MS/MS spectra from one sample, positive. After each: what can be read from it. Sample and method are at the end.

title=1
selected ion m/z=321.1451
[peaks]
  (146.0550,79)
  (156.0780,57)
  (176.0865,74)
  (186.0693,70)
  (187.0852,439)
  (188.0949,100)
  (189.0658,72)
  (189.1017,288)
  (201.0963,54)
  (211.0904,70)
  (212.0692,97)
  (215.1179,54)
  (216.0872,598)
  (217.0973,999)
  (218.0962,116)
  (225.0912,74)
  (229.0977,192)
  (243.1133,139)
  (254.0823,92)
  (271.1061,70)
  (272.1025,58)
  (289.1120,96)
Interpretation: Likely formula C16H20N2O5 ([M+H]+, ion C16H21N2O5+). Elutes at 2.7 min.
Assigned peaks: 187.0852: C11H11N2O+; 188.0949: C11H12N2O+•; 189.0658: C10H9N2O2+; 189.1017: C11H13N2O+; 212.0692: C13H10NO2+; 215.1179: C13H15N2O+; 216.0872: C9H14NO5+; 217.0973: C12H13N2O2+; 225.0912: C15H13O2+; 229.0977: C13H13N2O2+; 243.1133: C14H15N2O2+; 271.1061: C15H15N2O3+

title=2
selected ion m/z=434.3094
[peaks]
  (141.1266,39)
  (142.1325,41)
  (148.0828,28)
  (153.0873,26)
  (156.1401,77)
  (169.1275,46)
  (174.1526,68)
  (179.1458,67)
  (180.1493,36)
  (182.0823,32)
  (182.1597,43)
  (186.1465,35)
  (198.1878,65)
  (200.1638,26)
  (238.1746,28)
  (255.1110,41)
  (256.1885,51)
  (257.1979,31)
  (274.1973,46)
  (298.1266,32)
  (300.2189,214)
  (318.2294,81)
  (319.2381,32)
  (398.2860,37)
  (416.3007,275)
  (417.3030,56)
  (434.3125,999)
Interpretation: Best ion formula, uncertain: C22H44NO7+. A better scan would help confirm this. Elutes at 3.1 min.

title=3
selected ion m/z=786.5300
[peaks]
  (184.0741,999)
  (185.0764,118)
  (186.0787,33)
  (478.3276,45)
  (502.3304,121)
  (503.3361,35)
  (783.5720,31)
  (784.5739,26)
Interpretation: Best ion formula, uncertain: C42H77NO10P+. Class: Glycerophospholipids. Elutes at 7.7 min.
Assigned peaks: 184.0741: C12H10NO+; 478.3276: C24H49NO6P+; 502.3304: C26H49NO6P+

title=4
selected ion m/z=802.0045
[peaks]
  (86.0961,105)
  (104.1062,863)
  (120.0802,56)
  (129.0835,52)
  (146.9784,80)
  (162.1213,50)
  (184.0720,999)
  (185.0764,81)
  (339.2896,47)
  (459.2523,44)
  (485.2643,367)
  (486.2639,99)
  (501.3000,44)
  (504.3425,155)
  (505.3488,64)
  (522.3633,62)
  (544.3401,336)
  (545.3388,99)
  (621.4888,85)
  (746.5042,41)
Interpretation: Small ions: 120.0802 C8H10N+, 104.1062 C5H14NO+, 86.0961 C5H12N+. Formula: undetermined. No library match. Elutes at 6.8 min.

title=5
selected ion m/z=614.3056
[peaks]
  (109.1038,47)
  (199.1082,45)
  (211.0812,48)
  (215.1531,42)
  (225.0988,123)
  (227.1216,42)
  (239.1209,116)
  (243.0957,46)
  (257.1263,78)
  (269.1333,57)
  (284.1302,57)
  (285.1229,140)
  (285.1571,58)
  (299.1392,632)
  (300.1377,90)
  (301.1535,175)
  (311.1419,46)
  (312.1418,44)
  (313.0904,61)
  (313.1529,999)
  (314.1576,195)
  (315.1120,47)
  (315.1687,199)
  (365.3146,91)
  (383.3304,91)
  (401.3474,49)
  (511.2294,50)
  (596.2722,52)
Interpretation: Best ion formula, uncertain: C35H41N4O6+. What was isolated is the M+1 isotope of that ion. Elutes at 5.4 min.

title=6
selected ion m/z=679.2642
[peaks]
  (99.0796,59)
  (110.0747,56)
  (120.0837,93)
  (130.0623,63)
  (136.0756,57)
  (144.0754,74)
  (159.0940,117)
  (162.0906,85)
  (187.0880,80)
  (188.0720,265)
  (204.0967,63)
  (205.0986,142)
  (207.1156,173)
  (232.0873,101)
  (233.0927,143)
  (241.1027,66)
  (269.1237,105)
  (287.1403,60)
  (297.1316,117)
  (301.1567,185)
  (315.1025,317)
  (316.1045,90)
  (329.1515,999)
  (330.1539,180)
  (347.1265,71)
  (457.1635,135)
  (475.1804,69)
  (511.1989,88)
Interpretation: Small ions: 144.0754 C5H10N3O2+, 136.0756 C8H10NO+. Formula: undetermined. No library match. Elutes at 5.4 min.

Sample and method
Organism or sample type: Homo sapiens
MS platform: maXis
Run details: material: plasma
Data set: S aureus infection biomarkers
